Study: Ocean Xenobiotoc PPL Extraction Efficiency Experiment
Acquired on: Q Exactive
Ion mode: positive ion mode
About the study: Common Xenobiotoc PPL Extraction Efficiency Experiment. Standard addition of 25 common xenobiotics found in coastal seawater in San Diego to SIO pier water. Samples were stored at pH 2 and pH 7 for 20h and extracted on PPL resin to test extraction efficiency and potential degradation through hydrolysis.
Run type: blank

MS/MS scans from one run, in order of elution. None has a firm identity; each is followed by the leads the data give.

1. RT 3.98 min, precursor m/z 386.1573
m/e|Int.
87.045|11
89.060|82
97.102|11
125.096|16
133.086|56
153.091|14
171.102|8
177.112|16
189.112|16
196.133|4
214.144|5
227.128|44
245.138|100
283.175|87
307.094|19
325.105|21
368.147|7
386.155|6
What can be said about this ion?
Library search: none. Ranked ion formulas (unconfirmed): C14H29NO9P+ 0.41. Losses from the precursor: C2H8NO4P to 245.138. Low-mass fragments fit 133.086 C6H13O3+, 125.096 C8H13O+, 97.102 C7H13+, 89.060 C4H9O2+, 87.045 C4H7O2+. Often a marker: 133.086 (polyethylene glycol unit), 89.060 (polyethylene glycol unit); isomers are possible.

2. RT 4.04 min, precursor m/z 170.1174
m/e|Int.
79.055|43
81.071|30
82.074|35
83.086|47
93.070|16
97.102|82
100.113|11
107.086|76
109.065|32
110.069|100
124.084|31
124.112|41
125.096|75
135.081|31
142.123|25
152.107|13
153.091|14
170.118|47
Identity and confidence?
Composition C9H16NO2+; not identified further. Confidence 1.00.
Assigned peaks: 79.055: C6H7+ loss of C3H9NO2; 81.071: C6H9+ loss of C3H7NO2; 83.086: C6H11+ loss of C3H5NO2; 93.070: C7H9+ loss of C2H7NO2; 97.102: C7H13+ loss of C2H3NO2; 100.113: C6H14N+ loss of C3H2O2; 107.086: C8H11+ loss of CH5NO2; 109.065: C7H9O+ loss of C2H7NO; 124.112: C8H14N+ loss of CH2O2; 125.096: C8H13O+ loss of CH3NO; 135.081: C9H11O+ loss of H2O + NH3; 142.123: C8H16NO+ loss of CO; 152.107: C9H14NO+ loss of H2O; 153.091: C9H13O2+ loss of NH3; 170.118: C9H16NO2+ precursor
Candidates for C9H17NO3 [M+H-H2O]+, with the chance of each: 9-amino-9-oxononanoic acid, NC(=O)CCCCCCCC(=O)O (10%); something else (90%)

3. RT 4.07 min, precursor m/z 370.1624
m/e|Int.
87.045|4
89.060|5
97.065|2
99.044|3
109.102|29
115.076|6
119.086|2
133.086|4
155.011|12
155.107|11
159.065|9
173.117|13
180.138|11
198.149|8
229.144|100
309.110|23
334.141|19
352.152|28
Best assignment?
C14H29NO8P+; most likely C14H28NO8P as [M+H]+. No structure assigned. Likely class: Glycerophospholipids. Confidence 0.95.
Assigned peaks: 87.045: C4H7O2+; 89.060: C4H9O2+; 109.102: C8H13+; 115.076: C6H11O2+; 155.011: C3H8O5P+; 155.107: C9H15O2+; 159.065: C7H11O4+; 173.117: C9H17O3+ loss of C5H12NO5P; 180.138: C11H18NO+ loss of C3H11O7P; 198.149: C11H20NO2+ loss of C3H9O6P; 229.144: C12H21O4+ loss of C2H8NO4P; 309.110: C12H22O7P+ loss of C2H7NO; 334.141: C14H25NO6P+ loss of 2 H2O; 352.152: C14H27NO7P+ loss of H2O

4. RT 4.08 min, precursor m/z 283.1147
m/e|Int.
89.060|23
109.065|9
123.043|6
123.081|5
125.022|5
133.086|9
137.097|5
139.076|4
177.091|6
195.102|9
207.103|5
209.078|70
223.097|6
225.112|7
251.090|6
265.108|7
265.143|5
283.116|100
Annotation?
Ion formula probably C12H20NaO6+. Confidence 0.87.
Assigned peaks: 89.060: C4H9O2+ loss of C8H11NaO4; 109.065: C7H9O+ loss of C5H11NaO5; 125.022: C4H6NaO3+ loss of C8H14O3; 133.086: C6H13O3+ loss of C6H7NaO3; 137.097: C9H13O+ loss of C3H7NaO5; 139.076: C8H11O2+ loss of C4H9NaO4; 177.091: C11H13O2+ loss of CH7NaO4; 195.102: C11H15O3+ loss of CH5NaO3; 207.103: C12H15O3+ loss of H5NaO3; 209.078: C9H14NaO4+ loss of C3H6O2; 223.097: C12H15O4+ loss of H5NaO2; 225.112: C12H17O4+ loss of H3NaO2; 251.090: C11H16NaO5+ loss of CH4O; 283.116: C12H20NaO6+ precursor
Candidates for C12H20O6 [M+Na]+, with the chance of each: 1,2,3-tripropanoylglycerol, CCC(=O)OCC(COC(=O)CC)OC(=O)CC (46%); 1-[2,3-bis(2-oxopropoxy)propoxy]propan-2-one, CC(=O)COCC(COCC(C)=O)OCC(C)=O (11%); something else (43%)

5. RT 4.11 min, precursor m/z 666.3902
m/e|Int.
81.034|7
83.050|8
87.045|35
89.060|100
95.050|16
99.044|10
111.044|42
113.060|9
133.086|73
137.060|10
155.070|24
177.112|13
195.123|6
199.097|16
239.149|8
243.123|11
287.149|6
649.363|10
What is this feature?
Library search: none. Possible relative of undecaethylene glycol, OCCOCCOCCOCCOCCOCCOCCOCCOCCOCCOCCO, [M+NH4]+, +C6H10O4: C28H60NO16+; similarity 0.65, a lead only. Ranked ion formulas (unconfirmed): C28H60NO16+ 0.63. If right, neutral C28H56O16, [M+NH4]+. Under C28H60NO16+: fragments: 287.149 C14H23O6+, 243.123 C12H19O5+, 239.149 C10H23O6+, 199.097 C10H15O4+, 195.123 C8H19O5+, 177.112 C8H17O4+, 155.070 C8H11O3+, 137.060 C8H9O2+, 133.086 C6H13O3+, 113.060 C6H9O2+, 111.044 C6H7O2+, 99.044 C5H7O2+, 95.050 C6H7O+, 89.060 C4H9O2+, 87.045 C4H7O2+, 83.050 C5H7O+, 81.034 C5H5O+.

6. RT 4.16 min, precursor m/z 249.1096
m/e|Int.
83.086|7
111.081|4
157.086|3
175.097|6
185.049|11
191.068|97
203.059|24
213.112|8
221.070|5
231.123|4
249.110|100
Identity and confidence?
C12H18NaO4+; most likely C12H18O4 as [M+Na]+. No structure assigned. Confidence 0.84.
Assigned peaks: 83.086: C6H11+ loss of C6H7NaO4; 111.081: C7H11O+ loss of C5H7NaO3; 175.097: C8H15O4+ loss of C4H3Na; 191.068: C9H12NaO3+ loss of C3H6O; 213.112: C11H17O4+ loss of CHNa; 249.110: C12H18NaO4+ precursor

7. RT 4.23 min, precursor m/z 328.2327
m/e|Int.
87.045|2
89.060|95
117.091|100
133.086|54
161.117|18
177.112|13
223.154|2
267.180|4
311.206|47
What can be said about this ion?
Likely CCOCCOCCOCCOCCOCCOCCO (C14H30O7, [M+NH4]+). Confidence 0.73.
Assigned peaks: 89.060: C4H9O2+; 117.091: C6H13O2+; 133.086: C6H13O3+ loss of C8H21NO4; 161.117: C8H17O3+ loss of C6H17NO4; 177.112: C8H17O4+ loss of C6H17NO3; 311.206: C14H31O7+ loss of NH3
Candidates for C14H30O7 [M+NH4]+, with the chance of each: CCOCCOCCOCCOCCOCCOCCO (73%); something else (27%)

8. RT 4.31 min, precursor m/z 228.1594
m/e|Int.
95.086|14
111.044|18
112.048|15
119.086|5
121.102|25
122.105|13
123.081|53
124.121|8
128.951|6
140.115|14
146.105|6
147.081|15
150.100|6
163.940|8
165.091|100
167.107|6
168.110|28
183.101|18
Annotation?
Ion formula probably C12H22NO3+. Confidence 0.86.
Assigned peaks: 95.086: C7H11+ loss of C5H11NO3; 111.044: C6H7O2+ loss of C6H15NO; 119.086: C9H11+ loss of C3H11NO3; 121.102: C9H13+ loss of C3H9NO3; 147.081: C10H11O+ loss of C2H11NO2; 165.091: C10H13O2+ loss of C2H9NO; 167.107: C10H15O2+ loss of C2H7NO; 183.101: C10H15O3+ loss of C2H7N

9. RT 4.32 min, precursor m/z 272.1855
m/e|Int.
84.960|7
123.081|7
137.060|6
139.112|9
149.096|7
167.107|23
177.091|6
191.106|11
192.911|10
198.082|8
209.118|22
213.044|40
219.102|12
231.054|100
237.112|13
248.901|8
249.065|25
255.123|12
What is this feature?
Ion formula probably C14H26NO4+. This spectrum alone may not be enough to confirm it. Some main peaks are unassigned, so the spectrum may be mixed.

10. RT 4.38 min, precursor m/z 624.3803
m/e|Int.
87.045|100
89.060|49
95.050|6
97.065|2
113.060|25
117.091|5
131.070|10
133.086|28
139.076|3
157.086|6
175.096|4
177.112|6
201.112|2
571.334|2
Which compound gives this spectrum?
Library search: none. No formula scored well. Low-mass fragments fit 133.086 C6H13O3+, 131.070 C6H11O3+, 113.060 C6H9O2+, 95.050 C6H7O+, 89.060 C4H9O2+, 87.045 C4H7O2+. Often a marker: 133.086 (polyethylene glycol unit), 89.060 (polyethylene glycol unit); isomers are possible.

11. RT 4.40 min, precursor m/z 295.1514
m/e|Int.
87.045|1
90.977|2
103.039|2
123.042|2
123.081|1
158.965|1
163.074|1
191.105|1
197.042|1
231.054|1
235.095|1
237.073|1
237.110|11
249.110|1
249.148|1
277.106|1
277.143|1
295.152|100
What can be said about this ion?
Ion formula probably C14H24NaO5+. Confidence 0.63.
Assigned peaks: 87.045: C4H7O2+; 103.039: C4H7O3+ loss of C10H17NaO2; 123.042: C5H8NaO2+ loss of C9H16O3; 163.074: C8H12NaO2+ loss of C6H12O3; 191.105: C10H16NaO2+ loss of C4H8O3; 197.042: C7H10NaO5+ loss of C7H14; 235.095: C11H16NaO4+ loss of C3H8O; 237.073: C10H14NaO5+ loss of C4H10; 237.110: C11H18NaO4+ loss of C3H6O; 249.110: C12H18NaO4+ loss of C2H6O; 249.148: C13H22NaO3+ loss of CH2O2; 277.143: C14H22NaO4+ loss of H2O; 295.152: C14H24NaO5+ precursor

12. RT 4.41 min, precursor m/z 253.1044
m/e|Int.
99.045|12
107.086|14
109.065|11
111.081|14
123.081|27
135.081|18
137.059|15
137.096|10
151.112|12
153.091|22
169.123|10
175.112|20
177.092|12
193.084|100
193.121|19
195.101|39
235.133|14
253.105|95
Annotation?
C11H18NaO5+; most likely C11H18O5 as [M+Na]+. No structure assigned. Confidence 0.81.
Assigned peaks: 99.045: C5H7O2+ loss of C6H11NaO3; 107.086: C8H11+ loss of C3H7NaO5; 109.065: C7H9O+ loss of C4H9NaO4; 111.081: C7H11O+ loss of C4H7NaO4; 135.081: C9H11O+ loss of C2H7NaO4; 137.059: C8H9O2+ loss of C3H9NaO3; 137.096: C9H13O+ loss of C2H5NaO4; 151.112: C10H15O+ loss of CH3NaO4; 153.091: C9H13O2+ loss of C2H5NaO3; 169.123: C10H17O2+ loss of CHNaO3; 177.092: C11H13O2+ loss of H5NaO3; 193.084: C9H14NaO3+ loss of C2H4O2; 253.105: C11H18NaO5+ precursor

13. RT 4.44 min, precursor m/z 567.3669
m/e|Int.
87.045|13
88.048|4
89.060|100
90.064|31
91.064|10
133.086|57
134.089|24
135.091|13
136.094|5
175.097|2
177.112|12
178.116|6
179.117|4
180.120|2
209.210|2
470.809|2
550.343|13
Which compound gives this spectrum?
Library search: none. No formula scored well. Losses from the precursor: NH3 to 550.343. Low-mass fragments fit 133.086 C6H13O3+, 89.060 C4H9O2+, 87.045 C4H7O2+. Often a marker: 133.086 (polyethylene glycol unit), 89.060 (polyethylene glycol unit); isomers are possible.

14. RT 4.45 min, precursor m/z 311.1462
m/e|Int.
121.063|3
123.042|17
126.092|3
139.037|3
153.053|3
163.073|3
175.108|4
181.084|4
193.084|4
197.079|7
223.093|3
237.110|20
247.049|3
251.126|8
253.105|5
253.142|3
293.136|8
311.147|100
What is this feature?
C14H24NaO6+; most likely C14H24O6 as [M+Na]+. No structure assigned. Confidence 0.78.
Assigned peaks: 121.063: C6H10NaO+ loss of C8H14O5; 123.042: C5H8NaO2+ loss of C9H16O4; 139.037: C5H8NaO3+ loss of C9H16O3; 153.053: C6H10NaO3+ loss of C8H14O3; 163.073: C8H12NaO2+ loss of C6H12O4; 181.084: C8H14NaO3+ loss of C6H10O3; 193.084: C9H14NaO3+ loss of C5H10O3; 197.079: C8H14NaO4+ loss of C6H10O2; 237.110: C11H18NaO4+ loss of C3H6O2; 251.126: C12H20NaO4+ loss of C2H4O2; 253.105: C11H18NaO5+ loss of C3H6O; 253.142: C12H22NaO4+ loss of C2H2O2; 293.136: C14H22NaO5+ loss of H2O; 311.147: C14H24NaO6+ precursor

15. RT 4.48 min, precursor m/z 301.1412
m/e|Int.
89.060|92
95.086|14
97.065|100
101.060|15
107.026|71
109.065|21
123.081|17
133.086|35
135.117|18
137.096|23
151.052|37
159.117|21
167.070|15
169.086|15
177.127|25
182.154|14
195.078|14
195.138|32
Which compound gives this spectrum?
Ion formula probably C16H22NaO4+. Confidence 0.67.
Assigned peaks: 95.086: C7H11+; 97.065: C6H9O+; 101.060: C5H9O2+; 109.065: C7H9O+ loss of C9H13NaO3; 135.117: C10H15+ loss of C6H7NaO4; 137.096: C9H13O+ loss of C7H9NaO3; 159.117: C12H15+ loss of C4H7NaO4; 167.070: C9H11O3+ loss of C7H11NaO; 169.086: C9H13O3+ loss of C7H9NaO; 177.127: C12H17O+ loss of C4H5NaO3; 195.078: C12H12NaO+ loss of C4H10O3; 195.138: C12H19O2+ loss of C4H3NaO2
